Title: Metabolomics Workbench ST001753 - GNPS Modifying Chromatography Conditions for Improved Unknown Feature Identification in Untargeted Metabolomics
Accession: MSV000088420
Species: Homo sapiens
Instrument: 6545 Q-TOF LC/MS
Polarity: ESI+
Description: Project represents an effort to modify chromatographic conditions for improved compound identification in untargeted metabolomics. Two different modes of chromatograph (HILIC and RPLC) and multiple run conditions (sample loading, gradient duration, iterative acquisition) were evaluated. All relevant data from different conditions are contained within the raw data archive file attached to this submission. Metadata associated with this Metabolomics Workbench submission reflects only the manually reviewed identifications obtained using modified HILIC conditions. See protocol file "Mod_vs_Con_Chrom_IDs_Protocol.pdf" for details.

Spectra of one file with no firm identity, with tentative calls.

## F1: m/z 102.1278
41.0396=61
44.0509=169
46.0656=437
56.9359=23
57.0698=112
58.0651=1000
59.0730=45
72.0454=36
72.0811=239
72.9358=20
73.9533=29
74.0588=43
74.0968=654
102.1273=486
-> Likely Triethylamine, CCN(CC)CC (C6H15N, [M+H]+). Confidence 0.80.
Assigned peaks: 102.1273: precursor; 74.0968: C4H12N+; 72.0811: C4H10N+; 58.0651: C3H8N+; 57.0698: C4H9+; 46.0656: C2H8N+
Chance of each structure for C6H15N [M+H]+: Triethylamine, CCN(CC)CC (80%); other (20%)

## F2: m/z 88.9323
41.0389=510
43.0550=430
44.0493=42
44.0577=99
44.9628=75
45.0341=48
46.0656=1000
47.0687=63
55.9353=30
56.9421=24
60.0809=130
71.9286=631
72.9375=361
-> Probably not a sample metabolite as such: iron adduct ion, FeHO2+. Confidence 0.97.

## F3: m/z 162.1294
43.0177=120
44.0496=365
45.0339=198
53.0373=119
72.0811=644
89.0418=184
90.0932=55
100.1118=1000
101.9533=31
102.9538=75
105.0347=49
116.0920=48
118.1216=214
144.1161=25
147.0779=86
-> By mass alone: 100.1118 C6H14N+, 44.0496 C2H6N+. Formula: undetermined. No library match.

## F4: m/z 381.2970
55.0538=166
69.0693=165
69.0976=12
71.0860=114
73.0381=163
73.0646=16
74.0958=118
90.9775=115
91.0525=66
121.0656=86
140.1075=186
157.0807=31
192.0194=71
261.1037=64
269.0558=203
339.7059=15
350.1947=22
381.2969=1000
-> By mass alone: 140.1075 C8H14NO+, 74.0958 C4H12N+, 71.0860 C5H11+, 69.0693 C5H9+, 55.0538 C4H7+. Formula: undetermined. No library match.

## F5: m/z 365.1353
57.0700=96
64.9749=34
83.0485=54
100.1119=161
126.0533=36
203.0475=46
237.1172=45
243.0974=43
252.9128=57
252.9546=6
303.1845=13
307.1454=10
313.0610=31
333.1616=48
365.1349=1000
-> By mass alone: 100.1119 C6H14N+, 57.0700 C4H9+. Formula: undetermined. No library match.

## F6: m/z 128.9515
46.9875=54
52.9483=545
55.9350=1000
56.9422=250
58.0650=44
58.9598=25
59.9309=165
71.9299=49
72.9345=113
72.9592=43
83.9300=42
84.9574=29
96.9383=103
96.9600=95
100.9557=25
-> Reads as inorganic or metal-containing ion. Confidence 0.80.

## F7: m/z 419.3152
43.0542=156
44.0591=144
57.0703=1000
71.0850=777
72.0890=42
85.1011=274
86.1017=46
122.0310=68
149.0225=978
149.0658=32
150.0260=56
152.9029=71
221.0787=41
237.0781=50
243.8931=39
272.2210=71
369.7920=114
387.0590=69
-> Ranked ion formulas (unconfirmed): C26H43O4+ 0.74. The first would be C26H42O4 as [M+H]+. Under C26H43O4+: peaks explained: 149.0225 C8H5O3+, 85.1011 C6H13+, 71.0850 C5H11+, 57.0703 C4H9+, 43.0542 C3H7+. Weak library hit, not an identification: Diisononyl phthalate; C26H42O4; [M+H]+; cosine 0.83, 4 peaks.

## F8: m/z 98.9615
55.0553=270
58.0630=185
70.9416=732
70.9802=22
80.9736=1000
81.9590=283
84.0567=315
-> Reads as inorganic or metal-containing ion. Confidence 0.80.

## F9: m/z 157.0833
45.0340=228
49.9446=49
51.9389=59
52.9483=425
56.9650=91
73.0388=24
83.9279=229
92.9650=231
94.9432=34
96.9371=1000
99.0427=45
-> Reads as inorganic or metal-containing ion. Confidence 0.80.

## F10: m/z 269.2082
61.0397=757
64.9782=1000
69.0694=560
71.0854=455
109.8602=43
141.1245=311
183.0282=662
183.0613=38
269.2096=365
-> By mass alone: 71.0854 C5H11+, 69.0694 C5H9+. Formula: undetermined. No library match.

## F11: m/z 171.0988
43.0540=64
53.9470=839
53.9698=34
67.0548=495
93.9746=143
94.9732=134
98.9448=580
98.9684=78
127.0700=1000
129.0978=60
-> By mass alone: 43.0540 C3H7+. Formula: undetermined. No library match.

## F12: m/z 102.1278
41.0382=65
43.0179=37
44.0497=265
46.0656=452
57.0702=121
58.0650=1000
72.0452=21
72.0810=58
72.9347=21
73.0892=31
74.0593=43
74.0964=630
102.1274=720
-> Likely Triethylamine, CCN(CC)CC (C6H15N, [M+H]+). Class: Organonitrogen compounds. Confidence 0.80.
Assigned peaks: 102.1274: precursor; 74.0964: C4H12N+; 72.0810: C4H10N+; 58.0650: C3H8N+; 57.0702: C4H9+; 46.0656: C2H8N+; 44.0497: C2H6N+; 41.0382: C3H5+
Chance of each structure for C6H15N [M+H]+: Triethylamine, CCN(CC)CC (80%); other (20%)

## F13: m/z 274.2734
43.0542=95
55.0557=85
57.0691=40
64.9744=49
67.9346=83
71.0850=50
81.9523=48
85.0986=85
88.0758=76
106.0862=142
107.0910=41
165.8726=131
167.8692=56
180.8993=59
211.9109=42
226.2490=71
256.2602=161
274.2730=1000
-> Composition C16H36NO2+; not identified further.

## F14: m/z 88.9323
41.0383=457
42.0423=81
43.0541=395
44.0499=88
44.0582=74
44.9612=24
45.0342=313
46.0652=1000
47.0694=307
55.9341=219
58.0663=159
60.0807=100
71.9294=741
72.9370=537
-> Probably not a sample metabolite as such: iron adduct ion, FeHO2+. Confidence 0.97.

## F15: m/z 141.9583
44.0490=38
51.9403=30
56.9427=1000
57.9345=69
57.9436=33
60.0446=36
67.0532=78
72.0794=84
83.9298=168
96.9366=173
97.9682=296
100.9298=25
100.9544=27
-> Reads as inorganic or metal-containing ion. Confidence 0.80.

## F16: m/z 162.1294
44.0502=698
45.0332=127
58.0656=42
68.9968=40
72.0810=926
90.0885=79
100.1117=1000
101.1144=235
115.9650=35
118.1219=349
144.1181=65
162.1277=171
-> By mass alone: 100.1117 C6H14N+, 72.0810 C4H10N+, 44.0502 C2H6N+. Formula: undetermined. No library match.

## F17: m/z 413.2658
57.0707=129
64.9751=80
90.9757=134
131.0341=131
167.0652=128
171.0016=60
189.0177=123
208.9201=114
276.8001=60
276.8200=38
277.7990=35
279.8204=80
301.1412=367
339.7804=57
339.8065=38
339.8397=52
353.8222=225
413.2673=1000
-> Tentatively Diisooctyl phthalate, CC(C)CCCCCOC(=O)c1ccccc1C(=O)OCCCCCC(C)C or a related isomer (C24H38O4, [M+Na]+).

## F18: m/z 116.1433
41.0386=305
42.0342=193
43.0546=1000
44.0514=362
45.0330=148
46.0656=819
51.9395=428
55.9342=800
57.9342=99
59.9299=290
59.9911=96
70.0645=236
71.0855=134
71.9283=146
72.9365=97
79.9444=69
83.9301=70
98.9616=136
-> Likely formula C7H17N ([M+H]+, ion C7H18N+).

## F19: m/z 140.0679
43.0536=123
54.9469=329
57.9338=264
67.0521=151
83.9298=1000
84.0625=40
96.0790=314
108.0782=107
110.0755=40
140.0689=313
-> Reads as inorganic or metal-containing ion. Confidence 0.80.

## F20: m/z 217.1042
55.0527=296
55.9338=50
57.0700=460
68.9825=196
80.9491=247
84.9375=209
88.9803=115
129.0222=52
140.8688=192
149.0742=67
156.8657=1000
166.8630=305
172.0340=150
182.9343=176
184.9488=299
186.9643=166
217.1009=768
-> Neutral losses: C6H10O5 to 55.0527. By mass alone: 57.0700 C4H9+. Formula: undetermined. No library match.

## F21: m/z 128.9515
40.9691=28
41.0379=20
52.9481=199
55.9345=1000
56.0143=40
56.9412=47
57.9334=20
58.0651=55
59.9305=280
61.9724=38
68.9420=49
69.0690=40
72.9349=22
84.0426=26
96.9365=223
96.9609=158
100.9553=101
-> Reads as inorganic or metal-containing ion. Confidence 0.80.

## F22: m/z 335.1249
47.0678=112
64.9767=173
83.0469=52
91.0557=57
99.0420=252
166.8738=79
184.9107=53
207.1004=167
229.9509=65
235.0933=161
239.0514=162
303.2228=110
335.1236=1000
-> Likely formula C19H20O4 ([M+Na]+, ion C19H20NaO4+).

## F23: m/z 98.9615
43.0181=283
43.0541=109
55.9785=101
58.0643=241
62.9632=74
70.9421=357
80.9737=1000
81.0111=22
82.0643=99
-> Reads as inorganic or metal-containing ion. Confidence 0.80.

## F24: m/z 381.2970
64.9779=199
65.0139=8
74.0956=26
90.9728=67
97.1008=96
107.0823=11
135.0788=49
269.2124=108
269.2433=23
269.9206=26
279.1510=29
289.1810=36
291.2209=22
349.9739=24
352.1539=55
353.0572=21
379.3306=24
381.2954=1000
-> By mass alone: 97.1008 C7H13+, 74.0956 C4H12N+. Formula: undetermined. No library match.

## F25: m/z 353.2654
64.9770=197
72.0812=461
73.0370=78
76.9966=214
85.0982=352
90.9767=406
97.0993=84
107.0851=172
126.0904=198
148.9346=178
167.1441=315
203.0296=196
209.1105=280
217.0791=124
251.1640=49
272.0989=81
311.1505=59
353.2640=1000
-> By mass alone: 107.0851 C8H11+, 72.0812 C4H10N+. Formula: undetermined. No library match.
